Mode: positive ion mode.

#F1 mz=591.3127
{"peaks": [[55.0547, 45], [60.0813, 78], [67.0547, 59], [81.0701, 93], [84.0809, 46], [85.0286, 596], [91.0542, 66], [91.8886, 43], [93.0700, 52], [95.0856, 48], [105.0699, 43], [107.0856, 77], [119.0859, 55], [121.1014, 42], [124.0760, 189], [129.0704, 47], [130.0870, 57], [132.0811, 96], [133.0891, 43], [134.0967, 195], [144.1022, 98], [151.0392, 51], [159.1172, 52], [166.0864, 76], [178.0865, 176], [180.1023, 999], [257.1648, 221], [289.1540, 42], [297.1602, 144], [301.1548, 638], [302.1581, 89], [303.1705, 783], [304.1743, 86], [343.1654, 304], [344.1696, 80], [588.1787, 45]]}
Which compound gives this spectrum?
Best ion formula, uncertain: C31H47N2O7S+. This spectrum alone may not be enough to confirm it. tR 248 s.

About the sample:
Sample origin: Homo sapiens
MS platform: Q Exactive
Study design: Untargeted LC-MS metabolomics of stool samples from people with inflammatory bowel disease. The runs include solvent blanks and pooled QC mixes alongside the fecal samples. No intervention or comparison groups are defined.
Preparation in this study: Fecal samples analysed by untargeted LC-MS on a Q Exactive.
Clinical group: inflammatory bowel disease
Material: feces
Dataset: IBD Stool Samples Metabolomics
